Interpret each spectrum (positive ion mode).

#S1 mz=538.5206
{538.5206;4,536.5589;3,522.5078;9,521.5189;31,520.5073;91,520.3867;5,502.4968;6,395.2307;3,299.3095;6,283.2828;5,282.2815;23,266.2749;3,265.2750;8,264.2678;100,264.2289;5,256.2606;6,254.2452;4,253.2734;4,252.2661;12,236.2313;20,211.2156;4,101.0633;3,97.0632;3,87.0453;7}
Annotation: Likely formula C34H67NO3 ([M+H]+, ion C34H68NO3+). A better scan would help confirm this. Observed at 9.9 min.
Fragment ions: 520.5073 C34H66NO2+; 502.4968 C34H64NO+; 264.2678 C18H34N+; 264.2289 C17H30NO+; 256.2606 C16H34NO+; 254.2452 C16H32NO+; 252.2661 C17H34N+

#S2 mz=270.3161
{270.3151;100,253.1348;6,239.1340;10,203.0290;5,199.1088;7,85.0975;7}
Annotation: Ion formula probably C18H40N+. Observed at 9.7 min.

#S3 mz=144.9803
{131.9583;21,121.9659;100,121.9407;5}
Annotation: Ion formula probably C2H7ClO3P+. A better scan would help confirm this. Some main peaks are unassigned, so the spectrum may be mixed. Observed at 9.7 min.

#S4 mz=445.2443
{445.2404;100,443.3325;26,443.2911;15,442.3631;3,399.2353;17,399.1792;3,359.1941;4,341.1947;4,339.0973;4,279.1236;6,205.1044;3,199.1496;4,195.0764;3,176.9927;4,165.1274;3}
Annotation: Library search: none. No confident formula. Precursor loses CH2O2 to 399.2353. Fragments with one fitting formula: 165.1274 C11H17O+. Observed at 9.8 min.

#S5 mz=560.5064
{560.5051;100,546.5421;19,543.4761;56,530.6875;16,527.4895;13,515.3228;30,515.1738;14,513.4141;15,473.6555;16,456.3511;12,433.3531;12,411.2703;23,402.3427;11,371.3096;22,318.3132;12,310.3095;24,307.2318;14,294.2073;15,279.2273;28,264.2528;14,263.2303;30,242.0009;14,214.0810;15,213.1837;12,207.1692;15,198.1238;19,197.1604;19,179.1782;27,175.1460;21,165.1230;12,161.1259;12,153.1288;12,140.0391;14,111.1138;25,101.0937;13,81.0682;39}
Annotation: Ion formula probably C36H66NO3+. A better scan would help confirm this. Observed at 9.9 min.

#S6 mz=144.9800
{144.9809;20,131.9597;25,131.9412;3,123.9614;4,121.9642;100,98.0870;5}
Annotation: Composition C2H7ClO3P+; not identified further. A better scan would help confirm this. Some main peaks are unassigned, so the spectrum may be mixed. Observed at 10.0 min.

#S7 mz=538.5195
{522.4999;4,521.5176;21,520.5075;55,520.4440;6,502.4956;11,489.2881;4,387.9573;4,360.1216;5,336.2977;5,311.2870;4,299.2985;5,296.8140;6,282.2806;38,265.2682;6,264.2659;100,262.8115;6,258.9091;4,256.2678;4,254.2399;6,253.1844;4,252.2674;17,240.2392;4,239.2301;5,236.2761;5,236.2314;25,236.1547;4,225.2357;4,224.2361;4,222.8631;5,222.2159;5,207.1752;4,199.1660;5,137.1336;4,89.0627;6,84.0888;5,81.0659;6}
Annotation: Likely formula C34H67NO3 ([M+H]+, ion C34H68NO3+). Likely class: Sphingolipids. Observed at 9.9 min.
Fragment ions: 520.5075 C34H66NO2+; 502.4956 C34H64NO+; 264.2659 C18H34N+; 252.2674 C17H34N+; 224.2361 C15H30N+; 199.1660 C12H23O2+

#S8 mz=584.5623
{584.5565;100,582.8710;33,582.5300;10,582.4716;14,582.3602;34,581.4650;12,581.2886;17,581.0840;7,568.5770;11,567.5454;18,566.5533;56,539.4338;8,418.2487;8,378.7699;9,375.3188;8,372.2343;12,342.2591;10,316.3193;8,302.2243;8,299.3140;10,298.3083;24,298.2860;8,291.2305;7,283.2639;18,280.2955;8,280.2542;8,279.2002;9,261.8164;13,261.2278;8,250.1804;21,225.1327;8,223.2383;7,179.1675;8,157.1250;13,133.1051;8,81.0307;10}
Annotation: Composition C36H74NO4+; not identified further. A better scan would help confirm this. Observed at 9.8 min.

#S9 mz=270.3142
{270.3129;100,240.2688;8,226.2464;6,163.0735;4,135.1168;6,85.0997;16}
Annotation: Composition C18H40N+; not identified further. Observed at 9.8 min.

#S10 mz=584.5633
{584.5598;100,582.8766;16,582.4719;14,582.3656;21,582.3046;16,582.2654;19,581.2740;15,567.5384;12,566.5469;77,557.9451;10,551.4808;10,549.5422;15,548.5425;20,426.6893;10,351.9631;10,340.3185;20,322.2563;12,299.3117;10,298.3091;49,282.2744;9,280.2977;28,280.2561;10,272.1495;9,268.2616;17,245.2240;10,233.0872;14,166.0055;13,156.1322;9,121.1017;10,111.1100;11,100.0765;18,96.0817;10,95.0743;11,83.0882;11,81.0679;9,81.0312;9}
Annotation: Ion formula probably C36H74NO4+. Observed at 9.9 min.

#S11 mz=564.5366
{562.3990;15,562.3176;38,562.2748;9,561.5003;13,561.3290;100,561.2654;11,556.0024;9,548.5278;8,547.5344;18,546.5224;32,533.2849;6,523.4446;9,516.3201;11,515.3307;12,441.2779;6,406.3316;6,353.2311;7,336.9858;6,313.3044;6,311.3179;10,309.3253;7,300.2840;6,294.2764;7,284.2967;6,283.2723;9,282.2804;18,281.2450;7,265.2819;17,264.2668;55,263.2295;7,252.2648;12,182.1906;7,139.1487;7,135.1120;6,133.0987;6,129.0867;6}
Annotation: Composition C36H70NO3+; not identified further. A better scan would help confirm this. Some main peaks are unassigned, so the spectrum may be mixed. Observed at 9.9 min.

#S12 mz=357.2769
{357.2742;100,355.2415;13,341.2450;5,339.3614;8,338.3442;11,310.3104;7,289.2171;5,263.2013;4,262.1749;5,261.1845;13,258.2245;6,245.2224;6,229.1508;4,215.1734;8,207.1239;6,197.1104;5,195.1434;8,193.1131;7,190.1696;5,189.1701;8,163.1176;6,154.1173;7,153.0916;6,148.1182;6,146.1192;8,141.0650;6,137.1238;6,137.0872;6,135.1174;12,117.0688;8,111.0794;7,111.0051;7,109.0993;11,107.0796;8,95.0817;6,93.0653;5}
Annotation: Composition C24H37O2+; not identified further. A better scan would help confirm this. Observed at 9.7 min.

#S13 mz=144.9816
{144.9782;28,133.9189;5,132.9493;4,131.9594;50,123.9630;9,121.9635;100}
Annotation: Likely inorganic or metal-containing ion. Observed at 9.9 min.

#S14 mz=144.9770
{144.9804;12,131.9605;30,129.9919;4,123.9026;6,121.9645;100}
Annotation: Likely inorganic or metal-containing ion. A better scan would help confirm this. Observed at 9.9 min.

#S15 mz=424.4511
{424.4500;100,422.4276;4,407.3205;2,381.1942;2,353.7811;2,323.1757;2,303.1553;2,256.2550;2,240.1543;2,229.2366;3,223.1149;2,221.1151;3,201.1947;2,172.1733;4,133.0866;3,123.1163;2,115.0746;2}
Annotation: Ion formula probably C28H58NO+. A better scan would help confirm this. Observed at 10.0 min.

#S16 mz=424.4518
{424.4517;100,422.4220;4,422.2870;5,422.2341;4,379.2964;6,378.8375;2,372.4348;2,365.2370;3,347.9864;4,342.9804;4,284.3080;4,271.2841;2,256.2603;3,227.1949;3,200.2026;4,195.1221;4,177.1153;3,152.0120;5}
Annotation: Ion formula probably C28H58NO+. A better scan would help confirm this. Observed at 9.9 min.

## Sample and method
Organism or sample type: Homo sapiens
Acquired on: maXis
Study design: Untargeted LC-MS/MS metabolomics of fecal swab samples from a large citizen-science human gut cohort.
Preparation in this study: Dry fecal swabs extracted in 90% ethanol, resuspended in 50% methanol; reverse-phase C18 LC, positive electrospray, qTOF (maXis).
Clinical group: unhealthy (not otherwise specified)
Extract: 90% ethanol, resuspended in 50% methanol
Material: feces
Title: AmericanGut3K dataset
Repository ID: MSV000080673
